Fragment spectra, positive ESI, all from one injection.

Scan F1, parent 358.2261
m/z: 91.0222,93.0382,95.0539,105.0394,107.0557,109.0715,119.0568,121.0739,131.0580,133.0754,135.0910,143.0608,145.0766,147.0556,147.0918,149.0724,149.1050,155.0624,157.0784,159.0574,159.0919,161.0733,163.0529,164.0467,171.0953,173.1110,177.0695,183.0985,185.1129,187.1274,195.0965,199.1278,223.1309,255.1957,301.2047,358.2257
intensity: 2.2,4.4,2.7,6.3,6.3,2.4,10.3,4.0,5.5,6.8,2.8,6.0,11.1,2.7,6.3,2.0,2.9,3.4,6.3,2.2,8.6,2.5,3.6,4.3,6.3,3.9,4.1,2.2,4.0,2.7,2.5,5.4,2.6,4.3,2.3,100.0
By mass alone: 143.0608 C9H7N2+, 133.0754 C8H9N2+. No formula scored well. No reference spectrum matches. Elutes at 5.9 min.

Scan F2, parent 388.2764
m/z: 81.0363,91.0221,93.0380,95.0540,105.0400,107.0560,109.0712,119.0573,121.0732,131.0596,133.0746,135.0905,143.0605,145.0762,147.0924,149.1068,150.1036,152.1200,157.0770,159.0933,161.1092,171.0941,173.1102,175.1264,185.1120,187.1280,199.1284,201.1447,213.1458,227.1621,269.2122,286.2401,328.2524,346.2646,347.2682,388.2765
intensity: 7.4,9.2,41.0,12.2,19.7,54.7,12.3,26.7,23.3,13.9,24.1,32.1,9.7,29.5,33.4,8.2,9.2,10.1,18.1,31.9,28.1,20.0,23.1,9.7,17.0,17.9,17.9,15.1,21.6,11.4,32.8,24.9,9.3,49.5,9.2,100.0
Neutral losses: C2H2O to 346.2646. By mass alone: 149.1068 C9H13N2+, 143.0605 C9H7N2+. No formula scored well. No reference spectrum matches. Elutes at 6.6 min.

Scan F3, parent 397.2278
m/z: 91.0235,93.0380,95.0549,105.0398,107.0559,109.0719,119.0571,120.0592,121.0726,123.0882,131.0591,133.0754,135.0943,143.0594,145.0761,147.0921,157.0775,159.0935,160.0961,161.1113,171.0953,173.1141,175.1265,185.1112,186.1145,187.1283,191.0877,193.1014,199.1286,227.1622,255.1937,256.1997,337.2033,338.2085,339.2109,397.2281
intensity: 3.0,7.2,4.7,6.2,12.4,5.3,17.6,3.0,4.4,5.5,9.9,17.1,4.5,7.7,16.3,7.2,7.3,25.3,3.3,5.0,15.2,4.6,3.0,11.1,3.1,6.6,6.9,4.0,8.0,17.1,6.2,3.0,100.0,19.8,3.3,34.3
No formula scored well. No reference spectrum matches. Elutes at 7.0 min.

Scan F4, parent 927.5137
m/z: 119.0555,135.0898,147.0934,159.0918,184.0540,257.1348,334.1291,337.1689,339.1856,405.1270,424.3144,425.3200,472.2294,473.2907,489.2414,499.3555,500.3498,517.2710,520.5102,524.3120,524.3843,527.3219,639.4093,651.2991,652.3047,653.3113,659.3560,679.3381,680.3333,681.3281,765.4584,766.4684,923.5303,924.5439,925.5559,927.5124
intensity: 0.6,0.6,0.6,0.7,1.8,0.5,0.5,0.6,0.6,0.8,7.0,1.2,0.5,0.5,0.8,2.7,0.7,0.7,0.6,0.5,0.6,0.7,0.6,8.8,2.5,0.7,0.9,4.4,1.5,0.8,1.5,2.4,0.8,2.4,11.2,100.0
Neutral losses: C6H10O5 to 765.4584. No formula scored well. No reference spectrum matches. Elutes at 7.4 min.

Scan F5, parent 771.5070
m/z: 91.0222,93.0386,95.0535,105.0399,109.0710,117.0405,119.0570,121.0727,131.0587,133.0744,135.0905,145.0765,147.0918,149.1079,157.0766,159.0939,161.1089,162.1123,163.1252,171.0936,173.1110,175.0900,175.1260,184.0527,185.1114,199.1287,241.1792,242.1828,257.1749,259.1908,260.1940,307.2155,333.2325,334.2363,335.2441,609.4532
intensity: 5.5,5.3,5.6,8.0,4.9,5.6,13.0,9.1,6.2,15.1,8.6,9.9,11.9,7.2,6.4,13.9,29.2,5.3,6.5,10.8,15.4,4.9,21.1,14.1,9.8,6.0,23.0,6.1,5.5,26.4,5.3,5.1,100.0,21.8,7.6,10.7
Neutral losses: C6H10O5 to 609.4532. By mass alone: 149.1079 C9H13N2+. No formula scored well. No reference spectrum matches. Elutes at 8.0 min.

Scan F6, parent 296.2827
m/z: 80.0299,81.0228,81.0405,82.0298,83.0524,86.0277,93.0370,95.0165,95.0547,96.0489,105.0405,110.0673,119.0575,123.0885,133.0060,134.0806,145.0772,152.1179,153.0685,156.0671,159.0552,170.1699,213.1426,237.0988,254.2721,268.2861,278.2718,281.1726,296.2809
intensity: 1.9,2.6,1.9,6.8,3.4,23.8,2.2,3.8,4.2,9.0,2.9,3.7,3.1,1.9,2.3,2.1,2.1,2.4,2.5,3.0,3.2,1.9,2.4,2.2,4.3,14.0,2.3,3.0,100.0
Neutral losses: CO to 268.2861, C2H2O to 254.2721. No formula scored well. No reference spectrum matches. Elutes at 8.1 min.

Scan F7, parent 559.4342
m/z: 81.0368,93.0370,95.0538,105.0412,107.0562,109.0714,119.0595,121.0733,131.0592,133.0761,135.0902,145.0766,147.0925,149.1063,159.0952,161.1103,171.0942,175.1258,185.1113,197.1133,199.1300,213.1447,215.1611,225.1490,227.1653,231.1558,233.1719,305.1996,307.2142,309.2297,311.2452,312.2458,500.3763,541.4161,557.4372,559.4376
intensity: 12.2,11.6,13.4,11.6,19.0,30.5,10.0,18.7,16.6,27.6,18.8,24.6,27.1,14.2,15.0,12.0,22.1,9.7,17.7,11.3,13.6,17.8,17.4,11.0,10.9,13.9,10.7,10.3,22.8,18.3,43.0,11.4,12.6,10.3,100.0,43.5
By mass alone: 133.0761 C8H9N2+. No formula scored well. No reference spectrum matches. Elutes at 8.8 min.

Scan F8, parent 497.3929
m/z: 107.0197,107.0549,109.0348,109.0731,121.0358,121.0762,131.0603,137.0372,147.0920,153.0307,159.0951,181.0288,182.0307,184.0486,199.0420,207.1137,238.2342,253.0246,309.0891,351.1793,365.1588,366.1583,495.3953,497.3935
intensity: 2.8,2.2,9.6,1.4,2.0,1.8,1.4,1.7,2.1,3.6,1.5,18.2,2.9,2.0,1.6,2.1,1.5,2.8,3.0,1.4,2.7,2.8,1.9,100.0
No formula scored well. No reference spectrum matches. Elutes at 9.4 min.

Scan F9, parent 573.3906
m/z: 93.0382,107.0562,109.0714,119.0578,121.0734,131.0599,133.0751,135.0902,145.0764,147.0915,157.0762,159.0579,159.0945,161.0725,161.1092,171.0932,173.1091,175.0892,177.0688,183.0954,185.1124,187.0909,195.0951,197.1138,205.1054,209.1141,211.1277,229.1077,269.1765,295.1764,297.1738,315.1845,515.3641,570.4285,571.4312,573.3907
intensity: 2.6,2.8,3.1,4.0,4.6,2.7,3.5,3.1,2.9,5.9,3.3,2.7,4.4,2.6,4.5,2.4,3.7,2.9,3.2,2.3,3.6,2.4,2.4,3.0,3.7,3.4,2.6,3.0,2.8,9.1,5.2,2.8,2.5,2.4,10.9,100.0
No formula scored well. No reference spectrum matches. Elutes at 9.7 min.

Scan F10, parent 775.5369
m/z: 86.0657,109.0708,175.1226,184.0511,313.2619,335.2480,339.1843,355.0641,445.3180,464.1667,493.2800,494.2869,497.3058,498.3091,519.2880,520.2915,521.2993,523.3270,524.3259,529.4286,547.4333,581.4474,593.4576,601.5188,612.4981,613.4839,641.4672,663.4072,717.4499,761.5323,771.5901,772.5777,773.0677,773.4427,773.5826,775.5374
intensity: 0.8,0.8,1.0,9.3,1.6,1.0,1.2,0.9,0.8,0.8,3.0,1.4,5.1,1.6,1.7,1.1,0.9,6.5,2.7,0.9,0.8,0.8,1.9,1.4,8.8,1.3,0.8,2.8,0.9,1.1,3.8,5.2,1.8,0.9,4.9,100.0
Neutral losses: C6H10O5 to 613.4839. No formula scored well. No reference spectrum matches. Elutes at 10.0 min.

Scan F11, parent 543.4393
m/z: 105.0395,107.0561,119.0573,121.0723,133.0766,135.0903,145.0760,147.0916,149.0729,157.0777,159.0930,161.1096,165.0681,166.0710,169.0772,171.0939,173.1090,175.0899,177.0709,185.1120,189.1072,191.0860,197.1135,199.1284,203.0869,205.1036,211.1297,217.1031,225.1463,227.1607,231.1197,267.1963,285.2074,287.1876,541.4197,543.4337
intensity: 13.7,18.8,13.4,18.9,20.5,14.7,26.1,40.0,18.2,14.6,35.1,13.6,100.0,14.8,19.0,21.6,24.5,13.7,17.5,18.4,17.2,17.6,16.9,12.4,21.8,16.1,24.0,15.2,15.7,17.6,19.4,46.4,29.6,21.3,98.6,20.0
By mass alone: 133.0766 C8H9N2+. No formula scored well. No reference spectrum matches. Elutes at 10.2 min.

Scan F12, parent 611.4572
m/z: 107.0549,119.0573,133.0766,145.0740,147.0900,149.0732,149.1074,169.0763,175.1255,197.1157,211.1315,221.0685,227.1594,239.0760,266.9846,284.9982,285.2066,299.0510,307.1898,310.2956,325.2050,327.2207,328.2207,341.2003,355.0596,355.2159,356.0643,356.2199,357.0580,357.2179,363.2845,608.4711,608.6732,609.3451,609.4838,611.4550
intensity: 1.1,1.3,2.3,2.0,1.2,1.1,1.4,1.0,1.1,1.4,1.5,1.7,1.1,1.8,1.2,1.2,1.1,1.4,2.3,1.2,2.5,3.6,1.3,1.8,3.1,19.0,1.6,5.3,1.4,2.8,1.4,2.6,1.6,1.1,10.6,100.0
By mass alone: 149.1074 C9H13N2+, 133.0766 C8H9N2+. No formula scored well. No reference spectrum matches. Elutes at 10.8 min.

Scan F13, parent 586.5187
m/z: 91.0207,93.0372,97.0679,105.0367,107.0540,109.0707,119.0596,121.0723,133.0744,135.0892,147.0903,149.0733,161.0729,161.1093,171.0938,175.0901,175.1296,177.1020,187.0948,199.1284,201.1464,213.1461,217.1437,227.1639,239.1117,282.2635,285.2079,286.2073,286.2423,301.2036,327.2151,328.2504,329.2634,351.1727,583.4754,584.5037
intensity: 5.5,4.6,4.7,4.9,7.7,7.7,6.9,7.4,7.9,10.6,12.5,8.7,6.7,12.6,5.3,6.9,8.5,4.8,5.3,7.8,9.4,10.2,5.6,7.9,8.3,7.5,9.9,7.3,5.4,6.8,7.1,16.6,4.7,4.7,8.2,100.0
Tentative formulas, best first: C38H68NO3+ 0.09. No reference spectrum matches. Elutes at 11.6 min.

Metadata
Source: Sarcophyton glaucum
Instrument: maXis
Material: soft coral tissue, dried
Method: C18 reverse phase, ESI positive, maXis
Genotype: clade D
Latitude and longitude as deposited: 7.31 N, 134.52 E
Extract: dichloromethane-methanol (1:1)
Title: Sarcophyton coral samples from Palau
